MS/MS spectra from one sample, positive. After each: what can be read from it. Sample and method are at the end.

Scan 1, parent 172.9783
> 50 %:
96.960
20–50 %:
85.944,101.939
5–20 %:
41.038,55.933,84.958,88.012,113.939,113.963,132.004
Likely inorganic or metal-containing ion. Eluted at 0.4 min.

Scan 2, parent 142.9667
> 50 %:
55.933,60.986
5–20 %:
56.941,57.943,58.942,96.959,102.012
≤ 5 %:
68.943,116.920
Best ion formula, uncertain: C3H5Cl2O2+. Much of the strong signal is not assigned to this ion. Eluted at 13.7 min.

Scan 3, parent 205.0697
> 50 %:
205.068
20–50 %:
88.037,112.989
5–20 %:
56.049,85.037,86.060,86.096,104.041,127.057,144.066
Small ions: 86.060 C4H8NO+, 56.049 C3H6N+. Eluted at 1.0 min.

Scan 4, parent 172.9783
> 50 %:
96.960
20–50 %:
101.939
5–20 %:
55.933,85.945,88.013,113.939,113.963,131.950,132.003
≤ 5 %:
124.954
Likely inorganic or metal-containing ion. Eluted at 13.5 min.

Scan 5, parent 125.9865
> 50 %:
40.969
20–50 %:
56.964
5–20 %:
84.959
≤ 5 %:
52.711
Likely calcium adduct ion: CaC3H4NO2+. Eluted at 1.0 min.

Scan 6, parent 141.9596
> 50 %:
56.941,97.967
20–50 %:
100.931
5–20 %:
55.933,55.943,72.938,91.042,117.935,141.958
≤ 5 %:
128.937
Likely inorganic or metal-containing ion. Eluted at 13.6 min.

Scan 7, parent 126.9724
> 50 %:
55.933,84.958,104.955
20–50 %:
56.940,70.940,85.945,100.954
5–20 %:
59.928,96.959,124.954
Likely inorganic or metal-containing ion. Eluted at 13.6 min.

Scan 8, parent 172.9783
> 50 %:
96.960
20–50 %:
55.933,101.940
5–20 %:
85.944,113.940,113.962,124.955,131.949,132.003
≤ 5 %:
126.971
Likely inorganic or metal-containing ion. Eluted at 14.0 min.

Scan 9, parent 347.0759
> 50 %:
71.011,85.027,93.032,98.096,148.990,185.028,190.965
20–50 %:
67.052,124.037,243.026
Small ions: 98.096 C6H12N+, 85.027 C4H5O2+, 71.011 C3H3O2+. Eluted at 2.9 min.

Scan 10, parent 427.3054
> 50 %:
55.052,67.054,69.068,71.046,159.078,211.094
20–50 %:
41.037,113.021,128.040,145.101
Small ions: 145.101 C11H13+, 67.054 C5H7+. Eluted at 8.2 min.

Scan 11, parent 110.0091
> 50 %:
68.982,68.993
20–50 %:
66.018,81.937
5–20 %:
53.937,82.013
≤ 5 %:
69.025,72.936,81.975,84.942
Best ion formula, uncertain: CH4NO5+. Much of the strong signal is not assigned to this ion. Eluted at 0.9 min.

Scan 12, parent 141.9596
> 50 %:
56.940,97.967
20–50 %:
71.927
Likely inorganic or metal-containing ion. This scan alone may not settle the call. Eluted at 0.2 min.

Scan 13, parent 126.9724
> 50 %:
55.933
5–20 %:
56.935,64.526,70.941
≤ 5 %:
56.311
Best ion formula, uncertain: C3H5Cl2O+. This scan alone may not settle the call. Much of the strong signal is not assigned to this ion. Eluted at 13.9 min.

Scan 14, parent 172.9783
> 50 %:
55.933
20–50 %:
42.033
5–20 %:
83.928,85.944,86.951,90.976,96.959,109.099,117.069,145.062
Likely inorganic or metal-containing ion. Eluted at 3.7 min.

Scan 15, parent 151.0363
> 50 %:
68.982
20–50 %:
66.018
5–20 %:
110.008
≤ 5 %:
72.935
Best ion formula, uncertain: C3H7N2O5+. This ion alone may not settle the call. Much of the strong signal is not assigned to this ion. Eluted at 0.9 min.

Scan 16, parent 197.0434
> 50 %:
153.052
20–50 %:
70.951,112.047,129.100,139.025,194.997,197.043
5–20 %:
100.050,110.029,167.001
Mass differences fit CO2 to 153.052. Eluted at 1.8 min.

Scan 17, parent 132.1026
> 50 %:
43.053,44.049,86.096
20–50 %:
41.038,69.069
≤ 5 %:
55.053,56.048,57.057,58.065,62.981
[M+H]+ of C6H13NO2; a weak lead is Isoleucine, CCC(C)C(N)C(=O)O or something close to it. Likely class: Carboxylic acids and derivatives. Eluted at 1.3 min.
Structure candidates for C6H13NO2 [M+H]+, most likely first: Isoleucine, CCC(C)C(N)C(=O)O 0.66; Leucine, CC(C)CC(N)C(=O)O 0.16; other 0.18
Assigned peaks: m/z 41.038 C3H5+ (C3H9NO2 lost); m/z 43.053 C3H7+ (C3H7NO2 lost); m/z 44.049 C2H6N+ (C4H8O2 lost); m/z 55.053 C4H7+ (C2H7NO2 lost); m/z 69.069 C5H9+ (CH5NO2 lost); m/z 86.096 C5H12N+ (CH2O2 lost)

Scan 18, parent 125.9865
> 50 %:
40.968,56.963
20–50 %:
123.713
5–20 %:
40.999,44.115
Likely inorganic or metal-containing ion. This scan alone may not settle the call. Eluted at 0.6 min.

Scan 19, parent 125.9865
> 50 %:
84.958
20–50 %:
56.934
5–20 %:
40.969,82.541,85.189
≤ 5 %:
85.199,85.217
Likely inorganic or metal-containing ion. Eluted at 13.9 min.

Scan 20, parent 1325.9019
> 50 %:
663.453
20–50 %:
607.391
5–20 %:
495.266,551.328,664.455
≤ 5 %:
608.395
Composition C84H127O8P2+; not identified further. This ion alone may not settle the call. Much of the strong signal is not assigned to this ion. Eluted at 11.0 min.

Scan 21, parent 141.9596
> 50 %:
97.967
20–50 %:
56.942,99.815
Likely inorganic or metal-containing ion. Eluted at 0.3 min.

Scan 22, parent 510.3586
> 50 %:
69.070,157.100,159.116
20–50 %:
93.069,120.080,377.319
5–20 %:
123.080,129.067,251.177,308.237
Small ions: 159.116 C12H15+, 157.100 C12H13+, 123.080 C8H11O+, 120.080 C8H10N+, 93.069 C7H9+, 69.070 C5H9+. Often a marker: 120.080 (phenylalanine immonium); isomers are possible. Formula candidates: C25H53NO7P+ 0.29; C32H48NO4+ 0.09. Eluted at 7.5 min.

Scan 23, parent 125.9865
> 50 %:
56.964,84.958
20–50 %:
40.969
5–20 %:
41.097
Likely inorganic or metal-containing ion. Eluted at 0.1 min.

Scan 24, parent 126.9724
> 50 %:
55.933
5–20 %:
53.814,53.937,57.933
Best ion formula, uncertain: C3H5Cl2O+. This scan alone may not settle the call. Much of the strong signal is not assigned to this ion. Eluted at 13.9 min.

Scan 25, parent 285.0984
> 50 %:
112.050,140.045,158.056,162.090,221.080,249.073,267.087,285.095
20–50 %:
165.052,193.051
Best ion formula, uncertain: C13H17O7+. Eluted at 2.1 min.
Assigned peaks: m/z 140.045 C7H8O3+•; m/z 165.052 C9H9O3+; m/z 221.080 C12H13O4+ (CH2O2 + H2O lost); m/z 249.073 C13H13O5+ (2 H2O lost); m/z 285.095 C13H17O7+ precursor

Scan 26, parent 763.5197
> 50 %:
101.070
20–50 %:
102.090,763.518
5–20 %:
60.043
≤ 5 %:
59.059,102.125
Small ions: 101.070 C4H9N2O+, 60.043 C2H6NO+. Eluted at 11.1 min.

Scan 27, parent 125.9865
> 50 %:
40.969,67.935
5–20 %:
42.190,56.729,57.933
Likely inorganic or metal-containing ion. Eluted at 13.9 min.

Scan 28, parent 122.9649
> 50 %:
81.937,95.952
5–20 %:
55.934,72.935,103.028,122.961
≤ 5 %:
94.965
Likely inorganic or metal-containing ion. Eluted at 13.5 min.

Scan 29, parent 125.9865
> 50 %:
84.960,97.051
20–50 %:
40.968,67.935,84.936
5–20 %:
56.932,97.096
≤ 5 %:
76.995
Likely inorganic or metal-containing ion. Eluted at 0.5 min.

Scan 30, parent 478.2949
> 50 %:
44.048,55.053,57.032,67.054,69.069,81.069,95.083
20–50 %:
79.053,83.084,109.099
Likely formula C23H44NO7P ([M+H]+, ion C23H45NO7P+). Eluted at 6.8 min.
Assigned peaks: m/z 44.048 C2H6N+; m/z 55.053 C4H7+; m/z 67.054 C5H7+; m/z 69.069 C5H9+; m/z 79.053 C6H7+; m/z 81.069 C6H9+; m/z 83.084 C6H11+

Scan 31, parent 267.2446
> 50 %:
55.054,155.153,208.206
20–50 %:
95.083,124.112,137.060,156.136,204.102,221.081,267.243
Likely formula C16H30N2O ([M+H]+, ion C16H31N2O+). Eluted at 3.6 min.

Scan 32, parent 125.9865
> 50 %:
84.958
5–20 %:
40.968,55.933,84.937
Likely inorganic or metal-containing ion. Eluted at 5.9 min.

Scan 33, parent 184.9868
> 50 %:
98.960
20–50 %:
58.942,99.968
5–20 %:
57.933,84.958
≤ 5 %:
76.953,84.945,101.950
Likely inorganic or metal-containing ion. Eluted at 13.4 min.

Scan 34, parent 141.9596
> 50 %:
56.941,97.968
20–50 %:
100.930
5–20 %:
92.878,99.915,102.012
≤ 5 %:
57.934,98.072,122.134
Likely inorganic or metal-containing ion. Eluted at 0.1 min.

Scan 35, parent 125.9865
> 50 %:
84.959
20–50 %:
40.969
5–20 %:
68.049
Likely inorganic or metal-containing ion. This scan alone may not settle the call. Eluted at 1.0 min.

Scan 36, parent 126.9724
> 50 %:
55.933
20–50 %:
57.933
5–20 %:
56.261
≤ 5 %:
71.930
Best ion formula, uncertain: C3H5Cl2O+. This scan alone may not settle the call. Much of the strong signal is not assigned to this ion. Eluted at 13.8 min.

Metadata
Organism: Aspergillus parvulus
Instrument: 6545 Q-TOF LC/MS
Medium: potato dextrose agar
Strain: IBT 22039
Setting: agar plate screening
Title: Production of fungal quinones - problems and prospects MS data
